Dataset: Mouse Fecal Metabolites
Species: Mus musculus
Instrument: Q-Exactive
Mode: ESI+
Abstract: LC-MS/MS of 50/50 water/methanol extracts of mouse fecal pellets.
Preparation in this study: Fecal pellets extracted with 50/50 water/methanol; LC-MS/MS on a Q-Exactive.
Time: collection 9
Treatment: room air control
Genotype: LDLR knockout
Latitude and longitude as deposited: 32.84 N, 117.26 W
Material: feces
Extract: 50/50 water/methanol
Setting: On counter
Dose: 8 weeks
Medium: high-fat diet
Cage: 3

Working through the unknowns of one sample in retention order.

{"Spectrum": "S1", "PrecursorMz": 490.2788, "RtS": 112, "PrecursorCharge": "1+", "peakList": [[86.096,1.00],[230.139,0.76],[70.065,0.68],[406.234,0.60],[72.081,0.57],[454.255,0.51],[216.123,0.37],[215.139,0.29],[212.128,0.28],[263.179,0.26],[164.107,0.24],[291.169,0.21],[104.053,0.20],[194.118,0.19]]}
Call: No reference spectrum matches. Formula: undetermined. By mass alone: 86.096 C5H12N+, 72.081 C4H10N+, 70.065 C4H8N+.

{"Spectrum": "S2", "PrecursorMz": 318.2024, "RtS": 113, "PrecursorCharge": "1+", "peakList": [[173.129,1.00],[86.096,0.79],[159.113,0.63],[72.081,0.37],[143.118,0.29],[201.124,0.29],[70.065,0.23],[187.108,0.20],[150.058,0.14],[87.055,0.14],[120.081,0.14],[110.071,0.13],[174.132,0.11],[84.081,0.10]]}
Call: Tentatively Ser-Val-Leu, CC(C)CC(NC(=O)C(NC(=O)C(N)CO)C(C)C)C(=O)O or a related isomer (C14H27N3O5, [M+H]+). Likely class: Carboxylic acids and derivatives.
Chance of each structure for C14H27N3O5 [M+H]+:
Ser-Val-Ile, CCC(C)C(NC(=O)C(NC(=O)C(N)CO)C(C)C)C(=O)O: 20%
Ser-Val-Leu, CC(C)CC(NC(=O)C(NC(=O)C(N)CO)C(C)C)C(=O)O: 15%
Ser-Leu-Val, CC(C)CC(NC(=O)C(N)CO)C(=O)NC(C(=O)O)C(C)C: 7%
something else: 58%
Annotated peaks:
201.124 C9H17N2O3+
187.108 C8H15N2O3+
173.129 C8H17N2O2+
159.113 C7H15N2O2+
143.118 C7H15N2O+
120.081 C8H10N+
110.071 C5H8N3+
87.055 C3H7N2O+
86.096 C5H12N+
84.081 C5H10N+
72.081 C4H10N+
70.065 C4H8N+

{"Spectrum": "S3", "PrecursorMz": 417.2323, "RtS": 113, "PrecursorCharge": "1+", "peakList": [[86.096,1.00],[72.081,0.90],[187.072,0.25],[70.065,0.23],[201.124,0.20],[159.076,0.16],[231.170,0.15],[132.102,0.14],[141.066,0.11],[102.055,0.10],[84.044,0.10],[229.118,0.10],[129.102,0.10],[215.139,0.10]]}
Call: C18H33N4O7+; most likely C18H32N4O7 as [M+H]+. No structure assigned. A better scan would help confirm this.
Annotated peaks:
231.170 C11H23N2O3+
229.118 C10H17N2O4+
215.139 C10H19N2O3+
201.124 C9H17N2O3+
187.072 C7H11N2O4+
159.076 C6H11N2O3+
141.066 C6H9N2O2+
132.102 C6H14NO2+
129.102 C6H13N2O+
102.055 C4H8NO2+
86.096 C5H12N+
84.044 C4H6NO+
72.081 C4H10N+
70.065 C4H8N+

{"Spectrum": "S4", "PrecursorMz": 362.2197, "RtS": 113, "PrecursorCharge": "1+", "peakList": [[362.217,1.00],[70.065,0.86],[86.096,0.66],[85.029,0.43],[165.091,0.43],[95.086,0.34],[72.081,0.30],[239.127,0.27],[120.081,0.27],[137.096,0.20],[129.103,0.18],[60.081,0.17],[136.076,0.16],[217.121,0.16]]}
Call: Likely the lipid CAR 10:1;O3 (C17H31NO7, [M+H]+).
Annotated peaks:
362.217 precursor
217.121 C14H17O2+
165.091 C10H13O2+
137.096 C9H13O+
136.076 C8H10NO+
120.081 C8H10N+
95.086 C7H11+
86.096 C5H12N+
85.029 C4H5O2+
72.081 C4H10N+
70.065 C4H8N+
60.081 C3H10N+

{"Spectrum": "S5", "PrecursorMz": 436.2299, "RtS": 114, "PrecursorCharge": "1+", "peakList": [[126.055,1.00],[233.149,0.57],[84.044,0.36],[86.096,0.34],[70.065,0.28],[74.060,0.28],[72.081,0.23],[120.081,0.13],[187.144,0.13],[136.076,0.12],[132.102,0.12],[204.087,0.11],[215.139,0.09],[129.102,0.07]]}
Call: Ion formula probably C18H34N3O9+.
Annotated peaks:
233.149 C10H21N2O4+
215.139 C10H19N2O3+
204.087 C8H14NO5+
187.144 C9H19N2O2+
136.076 C8H10NO+
132.102 C6H14NO2+
129.102 C6H13N2O+
126.055 C6H8NO2+
120.081 C8H10N+
86.096 C5H12N+
84.044 C4H6NO+
74.060 C3H8NO+
72.081 C4H10N+
70.065 C4H8N+

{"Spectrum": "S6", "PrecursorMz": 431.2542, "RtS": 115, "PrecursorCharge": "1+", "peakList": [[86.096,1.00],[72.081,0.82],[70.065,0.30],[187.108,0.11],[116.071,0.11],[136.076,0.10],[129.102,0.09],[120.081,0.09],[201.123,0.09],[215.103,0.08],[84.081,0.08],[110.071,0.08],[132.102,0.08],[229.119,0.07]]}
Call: Tentatively CCC(C)C(N)C(=O)NC(C)C(=O)NC(C(=O)NC(CCC(=O)O)C(=O)O)C(C)C or a related isomer (C19H34N4O7, [M+H]+).
Annotated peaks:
229.119 C10H17N2O4+
215.103 C9H15N2O4+
201.123 C9H17N2O3+
187.108 C8H15N2O3+
136.076 C8H10NO+
132.102 C6H14NO2+
129.102 C6H13N2O+
120.081 C8H10N+
116.071 C5H10NO2+
110.071 C5H8N3+
86.096 C5H12N+
84.081 C5H10N+
72.081 C4H10N+
70.065 C4H8N+

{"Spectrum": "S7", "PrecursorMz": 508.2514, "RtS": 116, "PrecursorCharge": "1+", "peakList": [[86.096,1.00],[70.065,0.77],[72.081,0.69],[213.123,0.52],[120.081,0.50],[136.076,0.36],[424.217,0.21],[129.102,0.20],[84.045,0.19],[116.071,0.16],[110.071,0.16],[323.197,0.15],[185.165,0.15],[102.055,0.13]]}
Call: Ion formula probably C22H34N7O7+. The call may need more than this one scan.
Annotated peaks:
424.217 C19H30N5O6+
213.123 C10H17N2O3+
185.165 C10H21N2O+
136.076 C8H10NO+
129.102 C6H13N2O+
120.081 C8H10N+
116.071 C5H10NO2+
110.071 C5H8N3+
102.055 C4H8NO2+
86.096 C5H12N+
84.045 C4H6NO+
72.081 C4H10N+
70.065 C4H8N+

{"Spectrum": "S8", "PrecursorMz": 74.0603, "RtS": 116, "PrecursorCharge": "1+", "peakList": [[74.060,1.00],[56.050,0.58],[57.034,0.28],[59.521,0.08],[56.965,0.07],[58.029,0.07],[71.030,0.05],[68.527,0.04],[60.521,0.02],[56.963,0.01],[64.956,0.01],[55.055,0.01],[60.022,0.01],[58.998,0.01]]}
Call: Composition C3H8NO+; not identified further. May be an in-source fragment.
Annotated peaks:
74.060 precursor
58.029 C2H4NO+
57.034 C3H5O+
56.050 C3H6N+

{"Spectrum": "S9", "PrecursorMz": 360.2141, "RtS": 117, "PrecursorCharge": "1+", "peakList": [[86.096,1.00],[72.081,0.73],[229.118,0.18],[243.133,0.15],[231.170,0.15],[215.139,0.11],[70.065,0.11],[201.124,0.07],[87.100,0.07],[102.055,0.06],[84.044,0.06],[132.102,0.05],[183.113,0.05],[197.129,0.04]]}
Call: C16H30N3O6+; most likely C16H29N3O6 as [M+H]+. No structure assigned.
Chance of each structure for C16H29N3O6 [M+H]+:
Val-Glu-Ile, CCC(C)C(NC(=O)C(CCC(=O)O)NC(=O)C(N)C(C)C)C(=O)O: 7%
Glu-Val-Ile, CCC(C)C(NC(=O)C(NC(=O)C(N)CCC(=O)O)C(C)C)C(=O)O: 3%
something else: 90%
Annotated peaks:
243.133 C11H19N2O4+
231.170 C11H23N2O3+
229.118 C10H17N2O4+
215.139 C10H19N2O3+
201.124 C9H17N2O3+
197.129 C10H17N2O2+
183.113 C9H15N2O2+
132.102 C6H14NO2+
102.055 C4H8NO2+
86.096 C5H12N+
84.044 C4H6NO+
72.081 C4H10N+
70.065 C4H8N+

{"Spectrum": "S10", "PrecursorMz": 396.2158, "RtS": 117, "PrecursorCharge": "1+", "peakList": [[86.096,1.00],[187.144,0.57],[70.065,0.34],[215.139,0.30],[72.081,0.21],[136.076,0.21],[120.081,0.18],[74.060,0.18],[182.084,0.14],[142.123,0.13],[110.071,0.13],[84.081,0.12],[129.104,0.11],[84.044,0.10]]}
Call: C19H30N3O6+; most likely C19H29N3O6 as [M+H]+. No structure assigned. Likely class: Polypeptides.
Chance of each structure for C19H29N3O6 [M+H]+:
Leu-Thr-Tyr, CC(C)CC(N)C(=O)NC(C(=O)NC(Cc1ccc(O)cc1)C(=O)O)C(C)O: 5%
Thr-Ile-Tyr, CCC(C)C(NC(=O)C(N)C(C)O)C(=O)NC(Cc1ccc(O)cc1)C(=O)O: 3%
Ile-Thr-Tyr, CCC(C)C(N)C(=O)NC(C(=O)NC(Cc1ccc(O)cc1)C(=O)O)C(C)O: 3%
something else: 89%
Annotated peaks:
215.139 C10H19N2O3+
187.144 C9H19N2O2+
182.084 C12H10N2+•
142.123 C8H16NO+
136.076 C8H10NO+
120.081 C8H10N+
110.071 C5H8N3+
86.096 C5H12N+
84.081 C5H10N+
84.044 C4H6NO+
74.060 C3H8NO+
72.081 C4H10N+
70.065 C4H8N+

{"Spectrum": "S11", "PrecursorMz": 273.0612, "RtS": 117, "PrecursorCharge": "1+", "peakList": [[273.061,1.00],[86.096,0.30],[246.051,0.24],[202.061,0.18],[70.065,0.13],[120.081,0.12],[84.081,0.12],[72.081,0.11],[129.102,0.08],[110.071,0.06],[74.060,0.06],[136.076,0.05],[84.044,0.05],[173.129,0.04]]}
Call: Likely metal adduct ion.

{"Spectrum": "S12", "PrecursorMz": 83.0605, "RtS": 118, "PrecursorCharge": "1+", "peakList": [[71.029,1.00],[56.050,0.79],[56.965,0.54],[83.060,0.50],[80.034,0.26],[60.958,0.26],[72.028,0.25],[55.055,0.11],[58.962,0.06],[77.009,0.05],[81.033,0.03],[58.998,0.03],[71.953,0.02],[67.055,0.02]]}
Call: Composition C4H7N2+; not identified further. A better scan would help confirm this. Some main peaks are unassigned, so the spectrum may be mixed.

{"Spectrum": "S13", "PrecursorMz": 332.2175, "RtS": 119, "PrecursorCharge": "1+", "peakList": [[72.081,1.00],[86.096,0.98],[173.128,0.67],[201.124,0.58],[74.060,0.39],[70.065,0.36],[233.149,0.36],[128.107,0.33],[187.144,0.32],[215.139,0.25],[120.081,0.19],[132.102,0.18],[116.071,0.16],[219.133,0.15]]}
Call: C15H30N3O5+; most likely C15H29N3O5 as [M+H]+. No structure assigned. Likely class: Polypeptides.
Chance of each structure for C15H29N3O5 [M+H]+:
Leu-Thr-Val, CC(C)CC(N)C(=O)NC(C(=O)NC(C(=O)O)C(C)C)C(C)O: 7%
Val-Thr-Leu, CC(C)CC(NC(=O)C(NC(=O)C(N)C(C)C)C(C)O)C(=O)O: 7%
something else: 86%
Annotated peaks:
233.149 C10H21N2O4+
219.133 C9H19N2O4+
215.139 C10H19N2O3+
201.124 C9H17N2O3+
187.144 C9H19N2O2+
173.128 C8H17N2O2+
132.102 C6H14NO2+
128.107 C7H14NO+
120.081 C8H10N+
116.071 C5H10NO2+
86.096 C5H12N+
74.060 C3H8NO+
72.081 C4H10N+
70.065 C4H8N+

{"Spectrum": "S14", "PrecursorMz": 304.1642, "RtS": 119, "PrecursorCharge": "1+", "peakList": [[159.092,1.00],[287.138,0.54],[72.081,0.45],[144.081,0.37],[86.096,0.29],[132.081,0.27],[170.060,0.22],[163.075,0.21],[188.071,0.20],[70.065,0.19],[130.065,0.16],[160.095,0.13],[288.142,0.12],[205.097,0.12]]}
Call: Likely tryptophylvaline, CC(C)C(NC(=O)C(N)Cc1c[nH]c2ccccc12)C(=O)O or a close isomer (C16H21N3O3, [M+H]+).
Chance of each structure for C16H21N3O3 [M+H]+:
tryptophylvaline, CC(C)C(NC(=O)C(N)Cc1c[nH]c2ccccc12)C(=O)O: 75%
something else: 25%
Annotated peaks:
287.138 C16H19N2O3+
205.097 C11H13N2O2+
188.071 C11H10NO2+
170.060 C11H8NO+
163.075 C10H11O2+
159.092 C10H11N2+
144.081 C10H10N+
132.081 C9H10N+
130.065 C9H8N+
86.096 C5H12N+
72.081 C4H10N+
70.065 C4H8N+

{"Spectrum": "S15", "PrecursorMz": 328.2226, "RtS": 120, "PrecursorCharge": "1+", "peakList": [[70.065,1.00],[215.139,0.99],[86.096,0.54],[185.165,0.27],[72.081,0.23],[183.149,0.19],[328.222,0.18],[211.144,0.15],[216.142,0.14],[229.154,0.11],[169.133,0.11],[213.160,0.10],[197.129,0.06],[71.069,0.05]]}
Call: Tentatively CCC(C)C(NC(=O)C1CCCN1C(=O)C(N)C(C)C)C(=O)O or a related isomer (C16H29N3O4, [M+H]+). Likely class: Carboxylic acids and derivatives.
Chance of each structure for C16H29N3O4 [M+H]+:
Ile-Pro-Val, CCC(C)C(N)C(=O)N1CCCC1C(=O)NC(C(=O)O)C(C)C: 28%
Leu-Pro-Val, CC(C)CC(N)C(=O)N1CCCC1C(=O)NC(C(=O)O)C(C)C: 10%
CCC(C)C(NC(=O)C1CCCN1C(=O)C(N)C(C)C)C(=O)O: 3%
something else: 59%
Annotated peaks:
328.222 precursor
229.154 C11H21N2O3+
215.139 C10H19N2O3+
213.160 C11H21N2O2+
211.144 C11H19N2O2+
197.129 C10H17N2O2+
185.165 C10H21N2O+
183.149 C10H19N2O+
169.133 C9H17N2O+
86.096 C5H12N+
72.081 C4H10N+
70.065 C4H8N+

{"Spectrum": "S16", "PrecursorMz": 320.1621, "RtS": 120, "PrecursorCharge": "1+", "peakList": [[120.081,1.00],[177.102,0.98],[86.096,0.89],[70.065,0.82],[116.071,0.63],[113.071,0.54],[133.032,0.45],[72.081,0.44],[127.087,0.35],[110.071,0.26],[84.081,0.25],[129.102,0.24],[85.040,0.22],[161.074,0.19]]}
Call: Ion formula probably C13H26N3O4S+.
Chance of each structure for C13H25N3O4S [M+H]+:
Gly-Met-Ile, CCC(C)C(NC(=O)C(CCSC)NC(=O)CN)C(=O)O: 12%
something else: 88%
Annotated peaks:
177.102 C10H13N2O+
161.074 C6H13N2OS+
133.032 C5H9O2S+
129.102 C6H13N2O+
127.087 C6H11N2O+
120.081 C8H10N+
116.071 C5H10NO2+
113.071 C5H9N2O+
110.071 C5H8N3+
86.096 C5H12N+
85.040 C3H5N2O+
84.081 C5H10N+
72.081 C4H10N+
70.065 C4H8N+

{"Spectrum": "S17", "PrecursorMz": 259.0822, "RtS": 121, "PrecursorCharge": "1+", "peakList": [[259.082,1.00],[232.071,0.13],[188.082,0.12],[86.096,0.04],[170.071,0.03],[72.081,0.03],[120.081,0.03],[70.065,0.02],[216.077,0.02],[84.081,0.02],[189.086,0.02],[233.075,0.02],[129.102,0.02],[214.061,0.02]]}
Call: C12H11N4O3+; most likely C12H10N4O3 as [M+H]+. No structure assigned. Likely class: Pteridines and derivatives.
Chance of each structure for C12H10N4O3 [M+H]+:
11-hydroxylumichrome, Cc1cc2nc3[nH]c(=O)[nH]c(=O)c3nc2cc1CO: 17%
8-methoxy-7-methyl-1H-benzo[g]pteridine-2,4-dione, COc1cc2nc3[nH]c(=O)[nH]c(=O)c3nc2cc1C: 4%
8-(hydroxymethyl)-7-methyl-1H-benzo[g]pteridine-2,4-dione, Cc1cc2nc3c(=O)[nH]c(=O)nc-3[nH]c2cc1CO (in silico): 3%
something else: 76%
Annotated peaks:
259.082 precursor
232.071 C11H10N3O3+
216.077 C11H10N3O2+
214.061 C11H8N3O2+
188.082 C10H10N3O+
170.071 C10H8N3+

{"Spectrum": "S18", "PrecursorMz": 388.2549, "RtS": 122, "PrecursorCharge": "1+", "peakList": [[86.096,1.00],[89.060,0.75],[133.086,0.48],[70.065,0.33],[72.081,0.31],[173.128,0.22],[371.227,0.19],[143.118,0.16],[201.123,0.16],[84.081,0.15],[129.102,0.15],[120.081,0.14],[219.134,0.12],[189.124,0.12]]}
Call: Composition C16H38NO9+; not identified further. Likely class: Organooxygen compounds. A better scan would help confirm this.
Annotated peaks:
371.227 C16H35O9+
133.086 C6H13O3+
89.060 C4H9O2+

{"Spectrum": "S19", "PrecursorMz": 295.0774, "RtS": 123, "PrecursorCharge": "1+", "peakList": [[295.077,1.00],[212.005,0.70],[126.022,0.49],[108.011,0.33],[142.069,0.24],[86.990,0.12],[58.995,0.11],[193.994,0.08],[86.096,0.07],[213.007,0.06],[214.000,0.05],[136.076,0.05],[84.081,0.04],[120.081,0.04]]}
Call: C10H19N2O4S2+; most likely C10H18N2O4S2 as [M+H]+. No structure assigned.
Chance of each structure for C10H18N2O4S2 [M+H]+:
CCC(C)C1=NC(C(=O)NCCS(=O)(=O)O)CS1: 48%
something else: 52%
Annotated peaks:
295.077 precursor
214.000 C8H8NO2S2+
212.005 C5H10NO4S2+
193.994 C5H8NO3S2+
142.069 C7H12NS+
136.076 C8H10NO+
126.022 C2H8NO3S+
120.081 C8H10N+
108.011 C2H6NO2S+
86.990 C3H3OS+
86.096 C5H12N+
84.081 C5H10N+
58.995 C2H3S+

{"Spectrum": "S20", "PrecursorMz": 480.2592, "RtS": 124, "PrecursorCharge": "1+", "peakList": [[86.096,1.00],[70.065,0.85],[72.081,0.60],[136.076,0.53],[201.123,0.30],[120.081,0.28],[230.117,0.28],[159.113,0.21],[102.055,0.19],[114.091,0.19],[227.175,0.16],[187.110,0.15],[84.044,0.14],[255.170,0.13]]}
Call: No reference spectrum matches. Formula: undetermined. By mass alone: 120.081 C8H10N+, 102.055 C4H8NO2+, 86.096 C5H12N+, 84.044 C4H6NO+, 72.081 C4H10N+, 70.065 C4H8N+.

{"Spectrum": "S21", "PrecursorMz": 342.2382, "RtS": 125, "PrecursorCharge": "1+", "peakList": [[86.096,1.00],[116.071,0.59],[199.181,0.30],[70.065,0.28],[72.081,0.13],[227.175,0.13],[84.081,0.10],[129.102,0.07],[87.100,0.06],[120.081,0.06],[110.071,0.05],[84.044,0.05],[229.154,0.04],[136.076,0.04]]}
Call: Tentatively Ile-Ile-Pro, CCC(C)C(N)C(=O)NC(C(=O)N1CCCC1C(=O)O)C(C)CC or a related isomer (C17H31N3O4, [M+H]+). Likely class: Carboxylic acids and derivatives.
Chance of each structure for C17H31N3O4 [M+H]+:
Ile-Ile-Pro, CCC(C)C(N)C(=O)NC(C(=O)N1CCCC1C(=O)O)C(C)CC: 25%
Ile-Leu-Pro, CCC(C)C(N)C(=O)NC(CC(C)C)C(=O)N1CCCC1C(=O)O: 8%
Leu-Ile-Pro, CCC(C)C(NC(=O)C(N)CC(C)C)C(=O)N1CCCC1C(=O)O: 5%
Leu-Leu-Pro, CC(C)CC(N)C(=O)NC(CC(C)C)C(=O)N1CCCC1C(=O)O: 5%
something else: 57%
Annotated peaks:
229.154 C11H21N2O3+
227.175 C12H23N2O2+
199.181 C11H23N2O+
136.076 C8H10NO+
129.102 C6H13N2O+
120.081 C8H10N+
116.071 C5H10NO2+
110.071 C5H8N3+
86.096 C5H12N+
84.081 C5H10N+
84.044 C4H6NO+
72.081 C4H10N+
70.065 C4H8N+

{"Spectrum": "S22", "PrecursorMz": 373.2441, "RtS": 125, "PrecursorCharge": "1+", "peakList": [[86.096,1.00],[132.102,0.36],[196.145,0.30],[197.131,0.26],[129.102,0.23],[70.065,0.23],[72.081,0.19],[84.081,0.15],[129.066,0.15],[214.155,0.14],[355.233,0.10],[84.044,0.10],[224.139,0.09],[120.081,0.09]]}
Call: Tentatively Gln-Leu-Ile, CCC(C)C(NC(=O)C(CC(C)C)NC(=O)C(N)CCC(N)=O)C(=O)O or a related isomer (C17H32N4O5, [M+H]+).
Chance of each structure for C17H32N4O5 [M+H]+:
Gln-Ile-Leu, CCC(C)C(NC(=O)C(N)CCC(N)=O)C(=O)NC(CC(C)C)C(=O)O: 8%
Gln-Leu-Ile, CCC(C)C(NC(=O)C(CC(C)C)NC(=O)C(N)CCC(N)=O)C(=O)O: 5%
Gln-Leu-Leu, CC(C)CC(NC(=O)C(CC(C)C)NC(=O)C(N)CCC(N)=O)C(=O)O: 5%
something else: 82%
Annotated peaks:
355.233 C17H31N4O4+
224.139 C11H18N3O2+
214.155 C10H20N3O2+
197.131 C15H17+
196.145 C10H18N3O+
132.102 C6H14NO2+
129.102 C6H13N2O+
129.066 C5H9N2O2+
120.081 C8H10N+
86.096 C5H12N+
84.081 C5H10N+
84.044 C4H6NO+
72.081 C4H10N+
70.065 C4H8N+

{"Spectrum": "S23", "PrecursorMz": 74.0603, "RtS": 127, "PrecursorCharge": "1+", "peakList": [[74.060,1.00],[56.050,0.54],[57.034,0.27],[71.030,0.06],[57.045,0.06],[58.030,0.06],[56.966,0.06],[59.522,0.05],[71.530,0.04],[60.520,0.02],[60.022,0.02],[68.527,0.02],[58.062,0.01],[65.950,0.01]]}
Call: C3H8NO+; most likely C3H7NO as [M+H]+. No structure assigned.
Chance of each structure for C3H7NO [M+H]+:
Aminoacetone, CC(=O)CN: 42%
Acetone oxime, CC(C)=NO: 6%
N-Methylacetamide, CNC(C)=O: 3%
3-Aminopropanal, NCCC=O: 3%
something else: 46%
Annotated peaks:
74.060 precursor
58.030 C2H4NO+
57.034 C3H5O+
56.050 C3H6N+

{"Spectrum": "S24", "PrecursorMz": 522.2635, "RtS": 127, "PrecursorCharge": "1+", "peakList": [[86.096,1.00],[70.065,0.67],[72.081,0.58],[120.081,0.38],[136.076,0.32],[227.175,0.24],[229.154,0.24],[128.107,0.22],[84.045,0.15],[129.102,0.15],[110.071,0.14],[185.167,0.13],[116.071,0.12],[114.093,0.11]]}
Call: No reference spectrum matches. Formula: undetermined. By mass alone: 120.081 C8H10N+, 116.071 C5H10NO2+, 86.096 C5H12N+, 84.045 C4H6NO+, 72.081 C4H10N+, 70.065 C4H8N+.

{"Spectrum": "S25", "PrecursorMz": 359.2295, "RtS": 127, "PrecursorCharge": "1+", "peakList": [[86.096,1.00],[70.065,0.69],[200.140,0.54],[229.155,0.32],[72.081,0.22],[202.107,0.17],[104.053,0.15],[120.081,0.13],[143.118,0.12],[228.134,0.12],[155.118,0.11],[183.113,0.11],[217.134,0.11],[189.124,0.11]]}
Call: C16H31N4O5+; most likely C16H30N4O5 as [M+H]+. No structure assigned. A better scan would help confirm this.
Chance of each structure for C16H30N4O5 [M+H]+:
Leu-Asn-Ile, CCC(C)C(NC(=O)C(CC(N)=O)NC(=O)C(N)CC(C)C)C(=O)O: 13%
Ile-Asn-Ile, CCC(C)C(N)C(=O)NC(CC(N)=O)C(=O)NC(C(=O)O)C(C)CC: 8%
Ile-Asn-Leu, CCC(C)C(N)C(=O)NC(CC(N)=O)C(=O)NC(CC(C)C)C(=O)O: 5%
Leu-Asn-Leu, CC(C)CC(N)C(=O)NC(CC(N)=O)C(=O)NC(CC(C)C)C(=O)O: 4%
something else: 70%
Annotated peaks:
229.155 C11H21N2O3+
228.134 C10H18N3O3+
217.134 C13H17N2O+
202.107 C9H16NO4+
200.140 C9H18N3O2+
189.124 C8H17N2O3+
183.113 C9H15N2O2+
155.118 C8H15N2O+
143.118 C7H15N2O+
120.081 C8H10N+
86.096 C5H12N+
72.081 C4H10N+
70.065 C4H8N+

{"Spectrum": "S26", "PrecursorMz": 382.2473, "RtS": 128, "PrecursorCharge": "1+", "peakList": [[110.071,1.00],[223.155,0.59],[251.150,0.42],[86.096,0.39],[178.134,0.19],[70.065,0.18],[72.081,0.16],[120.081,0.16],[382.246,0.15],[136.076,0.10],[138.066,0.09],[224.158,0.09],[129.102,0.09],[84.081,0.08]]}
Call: Tentatively CCC(C)C(NC(=O)C(Cc1cnc[nH]1)NC(=O)C(N)CC(C)C)C(=O)O or a related isomer (C18H31N5O4, [M+H]+). Likely class: Polypeptides.
Annotated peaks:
382.246 precursor
251.150 C12H19N4O2+
223.155 C11H19N4O+
178.134 C10H16N3+
138.066 C6H8N3O+
136.076 C8H10NO+
129.102 C6H13N2O+
120.081 C8H10N+
110.071 C5H8N3+
86.096 C5H12N+
84.081 C5H10N+
72.081 C4H10N+
70.065 C4H8N+

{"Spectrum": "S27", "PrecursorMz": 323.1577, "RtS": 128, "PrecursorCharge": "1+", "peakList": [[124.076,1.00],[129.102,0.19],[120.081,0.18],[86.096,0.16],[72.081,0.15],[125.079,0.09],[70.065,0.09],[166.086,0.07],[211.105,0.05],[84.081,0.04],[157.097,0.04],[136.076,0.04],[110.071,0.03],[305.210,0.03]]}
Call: Ion formula probably C16H23N2O5+.
Annotated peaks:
166.086 C9H12NO2+
129.102 C6H13N2O+
124.076 C7H10NO+
120.081 C8H10N+
86.096 C5H12N+
72.081 C4H10N+
70.065 C4H8N+

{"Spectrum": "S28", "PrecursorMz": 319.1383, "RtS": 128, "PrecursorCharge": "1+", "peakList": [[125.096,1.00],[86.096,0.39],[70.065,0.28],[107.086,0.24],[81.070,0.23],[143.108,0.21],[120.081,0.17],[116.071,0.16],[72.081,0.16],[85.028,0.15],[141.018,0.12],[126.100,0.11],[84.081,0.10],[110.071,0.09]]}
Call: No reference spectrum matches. Formula: undetermined. By mass alone: 120.081 C8H10N+, 116.071 C5H10NO2+, 107.086 C8H11+, 86.096 C5H12N+, 85.028 C4H5O2+, 84.081 C5H10N+, 81.070 C6H9+, 72.081 C4H10N+, 70.065 C4H8N+.

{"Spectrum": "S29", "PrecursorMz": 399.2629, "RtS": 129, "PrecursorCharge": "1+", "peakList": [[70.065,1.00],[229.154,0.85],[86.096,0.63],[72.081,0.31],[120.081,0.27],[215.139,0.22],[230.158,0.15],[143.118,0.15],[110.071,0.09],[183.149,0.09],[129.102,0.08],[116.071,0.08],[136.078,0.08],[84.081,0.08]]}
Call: Tentatively CCC(C)C(NC(=O)C1CCCN1C(=O)C(NC(=O)C(C)N)C(C)C)C(=O)O or a related isomer (C19H34N4O5, [M+H]+).
Chance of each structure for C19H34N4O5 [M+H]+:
CCC(C)C(NC(=O)C1CCCN1C(=O)C(NC(=O)C(C)N)C(C)C)C(=O)O: 12%
CCC(C)C(NC(=O)C1CCCN1C(=O)C(C)NC(=O)C(N)C(C)C)C(=O)O (in silico): 4%
something else: 84%
Annotated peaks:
229.154 C11H21N2O3+
215.139 C10H19N2O3+
183.149 C10H19N2O+
143.118 C7H15N2O+
129.102 C6H13N2O+
120.081 C8H10N+
116.071 C5H10NO2+
110.071 C5H8N3+
86.096 C5H12N+
84.081 C5H10N+
72.081 C4H10N+
70.065 C4H8N+
